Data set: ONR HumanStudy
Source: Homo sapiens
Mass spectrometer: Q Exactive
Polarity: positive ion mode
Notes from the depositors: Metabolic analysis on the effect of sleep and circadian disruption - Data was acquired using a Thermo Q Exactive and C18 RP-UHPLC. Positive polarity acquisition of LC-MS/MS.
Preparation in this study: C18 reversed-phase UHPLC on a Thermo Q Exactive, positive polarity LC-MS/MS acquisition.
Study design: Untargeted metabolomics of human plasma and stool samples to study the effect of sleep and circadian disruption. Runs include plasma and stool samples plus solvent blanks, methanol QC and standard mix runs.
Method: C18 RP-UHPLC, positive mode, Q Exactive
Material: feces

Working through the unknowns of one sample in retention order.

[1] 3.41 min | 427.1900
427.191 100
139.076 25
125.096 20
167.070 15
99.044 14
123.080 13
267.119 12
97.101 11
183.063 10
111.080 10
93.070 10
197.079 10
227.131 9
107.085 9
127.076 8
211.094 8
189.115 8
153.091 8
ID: Formula candidates: C23H28ClN4O2+ (score 0.12, explains 100%). Low-mass fragments fit 107.085 C8H11+, 97.101 C7H13+, 93.070 C7H9+.

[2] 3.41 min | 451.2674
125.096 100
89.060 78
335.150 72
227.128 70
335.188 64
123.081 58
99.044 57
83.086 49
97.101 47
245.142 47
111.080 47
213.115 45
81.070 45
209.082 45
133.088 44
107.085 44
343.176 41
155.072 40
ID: Low-mass fragments fit 107.085 C8H11+, 97.101 C7H13+, 89.060 C4H9O2+, 83.086 C6H11+, 81.070 C6H9+.

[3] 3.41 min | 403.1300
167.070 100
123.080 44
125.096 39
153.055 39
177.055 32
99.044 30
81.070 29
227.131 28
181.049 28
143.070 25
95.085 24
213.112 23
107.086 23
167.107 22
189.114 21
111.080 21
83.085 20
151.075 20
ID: Low-mass fragments fit 107.086 C8H11+, 95.085 C7H11+, 83.085 C6H11+, 81.070 C6H9+.

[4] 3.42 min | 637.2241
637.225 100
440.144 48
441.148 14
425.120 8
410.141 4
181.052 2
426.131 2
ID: [M+Na]+ of C32H38O12; a weak lead is buddlenol C, COc1cc(C(O)C(CO)Oc2c(OC)cc(C3OCC4C(c5cc(OC)c(O)c(OC)c5)OCC34)cc2OC)ccc1O or something close to it.
Ranked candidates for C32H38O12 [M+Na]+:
- buddlenol C, COc1cc(C(O)C(CO)Oc2c(OC)cc(C3OCC4C(c5cc(OC)c(O)c(OC)c5)OCC34)cc2OC)ccc1O 16%
- COc1cc(C2OCC3C(c4cc(OC)c(OC(CO)C(O)c5cccc(O)c5OC)c(OC)c4)OCC23)cc(OC)c1O 7%
- COc1cc(C(O)C(OC)Oc2c(OC)cc(C3OCC4C(c5cc(OC)c(O)c(OC)c5)OCC34)cc2OC)ccc1O 4%
- other 73%

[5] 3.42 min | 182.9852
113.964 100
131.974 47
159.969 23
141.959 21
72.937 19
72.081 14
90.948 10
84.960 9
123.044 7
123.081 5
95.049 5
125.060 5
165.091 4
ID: Reads as inorganic or metal-containing ion.

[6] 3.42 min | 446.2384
123.080 100
125.096 57
243.122 55 C12H19O5+
411.198 46 C21H31O8+ (loss of H2O + NH3)
143.107 39 C8H15O2+
151.075 39 C9H11O2+
99.044 37 C5H7O2+
107.085 35 C8H11+
187.099 35
59.050 30 C3H7O+
141.091 28 C8H13O2+
95.086 26 C7H11+
169.086 25 C9H13O3+
227.127 24 C12H19O4+
95.049 24 C6H7O+
81.070 24 C6H9+
149.096 24 C10H13O+
183.102 23 C10H15O3+
ID: Ion formula probably C21H36NO9+.

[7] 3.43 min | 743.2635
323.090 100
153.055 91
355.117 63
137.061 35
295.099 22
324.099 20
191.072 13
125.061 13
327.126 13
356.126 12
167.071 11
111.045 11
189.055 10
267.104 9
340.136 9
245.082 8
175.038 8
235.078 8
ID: Low-mass fragments fit 111.045 C6H7O2+.

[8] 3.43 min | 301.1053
269.080 100 C16H13O4+ (loss of CH4O)
301.105 39 C17H17O5+ (precursor)
137.060 30 C8H9O2+
273.116 26
270.084 26
194.941 24
97.065 22 C6H9O+
149.062 15
99.044 15 C5H7O2+
241.086 15 C15H13O3+ (loss of C2H4O2)
95.050 14 C6H7O+
212.951 14
95.085 12 C7H11+
107.087 11 C8H11+
81.071 11 C6H9+
181.067 10
99.081 9 C6H11O+
141.093 9
ID: Ion formula probably C17H17O5+.

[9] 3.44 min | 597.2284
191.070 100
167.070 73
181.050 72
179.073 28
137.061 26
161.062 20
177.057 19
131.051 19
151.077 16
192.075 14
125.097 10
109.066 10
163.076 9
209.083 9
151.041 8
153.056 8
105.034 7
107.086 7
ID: Low-mass fragments fit 109.066 C7H9O+, 107.086 C8H11+.

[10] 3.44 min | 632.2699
191.070 100 C11H11O3+
181.050 76 C9H9O4+
167.070 45 C9H11O3+
209.083 17
263.095 15
151.041 13
417.161 13
447.355 13
179.072 8
131.050 7 C9H7O+
137.061 7 C8H9O2+
163.077 7
192.075 6
109.065 6 C7H9O+
99.045 6 C5H7O2+
151.076 5 C9H11O2+
181.089 5
161.061 5 C10H9O2+
ID: [M+NH4]+ of C32H38O12; a weak lead is buddlenol C, COc1cc(C(O)C(CO)Oc2c(OC)cc(C3OCC4C(c5cc(OC)c(O)c(OC)c5)OCC34)cc2OC)ccc1O or something close to it.

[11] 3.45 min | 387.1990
143.070 100 C7H11O3+
125.096 73
83.086 66 C6H11+
97.101 60 C7H13+
69.070 54 C5H9+
387.203 46 C19H31O8+ (precursor)
189.112 45 C9H17O4+
227.128 35 C12H19O4+
111.080 32 C7H11O+
167.070 28 C9H11O3+
175.097 27 C8H15O4+
107.085 25 C8H11+
97.065 24 C6H9O+
213.112 24 C11H17O4+
137.060 23 C8H9O2+
55.055 22 C4H7+
161.081 21 C7H13O4+
125.060 19 C7H9O2+
ID: Ion C19H31O8+, likely [M+H]+ of C19H30O8; structure open.

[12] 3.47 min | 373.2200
83.086 100 C6H11+
125.096 74
97.101 55 C7H13+
55.055 44 C4H7+
111.080 44 C7H11O+
175.097 37 C8H15O4+
189.112 36 C9H17O4+
107.085 31 C8H11+
245.137 24 C12H21O5+
99.044 23 C5H7O2+
69.071 22 C5H9+
129.091 20 C7H13O2+
157.088 20
93.070 19 C7H9+
123.081 18
139.076 17 C8H11O2+
79.054 16 C6H7+
81.071 16 C6H9+
ID: Ion formula probably C19H33O7+.

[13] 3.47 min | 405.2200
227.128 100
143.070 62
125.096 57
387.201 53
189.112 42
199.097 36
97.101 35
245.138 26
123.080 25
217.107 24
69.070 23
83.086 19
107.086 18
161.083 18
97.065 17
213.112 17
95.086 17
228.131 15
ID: Low-mass fragments fit 107.086 C8H11+, 97.101 C7H13+, 95.086 C7H11+, 83.086 C6H11+, 69.070 C5H9+.

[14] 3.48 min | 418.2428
99.044 100 C5H7O2+
123.080 53
385.222 51
243.122 49 C12H19O5+
217.143 29 C11H21O4+
71.049 29 C4H7O+
81.070 25 C6H9+
167.070 25 C9H11O3+
151.075 22 C9H11O2+
187.097 21 C9H15O4+
383.206 20 C20H31O7+ (loss of H2O + NH3)
125.096 19
141.091 18 C8H13O2+
209.117 17 C12H17O3+
95.085 16 C7H11+
181.050 14 C9H9O4+
227.128 13 C12H19O4+
83.049 13 C5H7O+
ID: Ion C20H36NO8+, likely [M+NH4]+ of C20H32O8; structure open. This scan alone may not settle the call.

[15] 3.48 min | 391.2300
149.023 100 C8H5O3+
83.086 80 C6H11+
175.096 72 C8H15O4+
373.222 68 C19H33O7+ (loss of H2O)
125.096 63
111.080 50 C7H11O+
97.101 48 C7H13+
217.143 37 C11H21O4+
231.122 36 C11H19O5+
213.112 33 C11H17O4+
245.137 27 C12H21O5+
157.086 26 C8H13O3+
189.112 24 C9H17O4+
55.055 24 C4H7+
355.212 21 C19H31O6+ (loss of 2 H2O)
107.086 19 C8H11+
203.128 19 C10H19O4+
374.226 19
ID: Ion formula probably C19H35O8+.

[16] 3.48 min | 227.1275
163.940 100
109.101 83 C8H13+
181.951 59
167.070 55 C9H11O3+ (loss of C3H8O)
67.054 50 C5H7+
227.127 47 C12H19O4+ (precursor)
128.951 36
186.956 32
146.961 27
125.096 25
173.118 23 C9H17O3+ (loss of C3H2O)
105.935 19
177.055 17
97.101 16 C7H13+
123.945 15
95.086 15 C7H11+
55.935 14
81.070 14 C6H9+
ID: Composition C12H19O4+; not identified further. This scan alone may not settle the call.

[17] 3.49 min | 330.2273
209.117 100
295.189 61 C17H27O4+ (loss of H2O + NH3)
125.060 23 C7H9O2+
277.183 17
210.120 17
296.193 15
95.086 15 C7H11+
109.101 13 C8H13+
123.080 13
81.070 12 C6H9+
97.065 12 C6H9O+
127.112 12 C8H15O+
99.044 11 C5H7O2+
299.091 11
67.054 10 C5H7+
121.101 10 C9H13+
163.111 10 C11H15O+
155.108 10
ID: Ion C17H32NO5+, likely [M+NH4]+ of C17H28O5; structure open.

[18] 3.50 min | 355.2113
355.210 100 C19H31O6+ (precursor)
125.096 58
83.086 49 C6H11+
111.080 44 C7H11O+
139.075 42 C8H11O2+
175.097 38 C8H15O4+
97.101 36 C7H13+
189.114 36
107.085 35 C8H11+
137.060 35 C8H9O2+
123.081 33
99.044 32 C5H7O2+
95.086 31 C7H11+
93.070 31 C7H9+
321.168 31 C18H25O5+ (loss of CH6O)
327.122 30
165.091 30 C10H13O2+
153.091 28 C9H13O2+
ID: Ion formula probably C19H31O6+.

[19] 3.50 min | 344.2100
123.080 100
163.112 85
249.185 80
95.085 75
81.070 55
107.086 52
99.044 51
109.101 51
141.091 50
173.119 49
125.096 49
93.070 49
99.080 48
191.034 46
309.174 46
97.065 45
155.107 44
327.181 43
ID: Formula candidates: C17H31ClN3O2+ (score 0.11, explains 91%). Losses from the precursor: H2O + NH3 to 309.174. Low-mass fragments fit 109.101 C8H13+, 107.086 C8H11+, 95.085 C7H11+, 93.070 C7H9+, 81.070 C6H9+.

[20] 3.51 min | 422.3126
269.174 100
229.143 85 C12H21O4+
109.101 29 C8H13+
173.117 29 C9H17O3+
81.070 29 C6H9+
149.132 27 C11H17+
351.253 25 C21H35O4+ (loss of H9NO3)
67.054 25 C5H7+
227.128 23 C12H19O4+
177.127 23 C12H17O+
270.178 23
93.070 22 C7H9+
277.216 21 C18H29O2+
159.117 20 C12H15+
369.263 19 C21H37O5+ (loss of 2 H2O + NH3)
95.085 18 C7H11+
107.085 17 C8H11+
125.096 16
ID: Composition C21H44NO7+; not identified further. Class: Fatty Acyls.

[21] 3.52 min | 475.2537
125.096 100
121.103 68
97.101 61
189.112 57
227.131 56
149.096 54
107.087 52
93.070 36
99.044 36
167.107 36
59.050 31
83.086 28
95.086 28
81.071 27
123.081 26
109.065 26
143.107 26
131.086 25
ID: Low-mass fragments fit 131.086 C10H11+, 107.087 C8H11+, 97.101 C7H13+, 95.086 C7H11+, 93.070 C7H9+, 83.086 C6H11+, 81.071 C6H9+, 59.050 C3H7O+.

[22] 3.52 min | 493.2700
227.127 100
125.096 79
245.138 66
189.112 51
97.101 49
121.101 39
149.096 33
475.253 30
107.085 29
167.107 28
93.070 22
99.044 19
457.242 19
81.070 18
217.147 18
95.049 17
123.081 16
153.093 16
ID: Formula candidates: C29H37N2O5+ (score 0.15, explains 88%). Low-mass fragments fit 121.101 C9H13+, 107.085 C8H11+, 97.101 C7H13+, 93.070 C7H9+, 81.070 C6H9+.

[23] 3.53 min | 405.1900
405.194 100 C22H29O7+ (precursor)
269.174 100 C15H25O4+
81.070 95 C6H9+
95.085 94 C7H11+
213.112 90 C11H17O4+
371.206 74
249.109 60
93.070 57 C7H9+
107.086 55 C8H11+
67.054 53 C5H7+
229.143 51 C12H21O4+
137.060 51 C8H9O2+
125.096 51
109.101 49 C8H13+
83.086 48 C6H11+
159.119 44
149.132 43 C11H17+
173.081 42 C8H13O4+
ID: Ion formula probably C22H29O7+.

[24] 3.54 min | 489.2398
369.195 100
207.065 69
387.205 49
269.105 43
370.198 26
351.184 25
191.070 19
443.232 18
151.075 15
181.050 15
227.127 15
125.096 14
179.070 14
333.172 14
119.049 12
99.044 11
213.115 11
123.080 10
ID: Formula candidates: C29H33N2O5+ (score 0.28, explains 100%). Losses from the precursor: CH2O2 to 443.232.

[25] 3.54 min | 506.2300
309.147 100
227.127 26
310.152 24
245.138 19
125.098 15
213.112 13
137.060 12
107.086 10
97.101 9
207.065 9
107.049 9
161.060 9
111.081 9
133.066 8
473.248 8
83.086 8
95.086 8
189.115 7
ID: Formula candidates: C26H37NO7P+ (score 0.12, explains 91%). Low-mass fragments fit 107.086 C8H11+, 97.101 C7H13+, 95.086 C7H11+, 83.086 C6H11+.
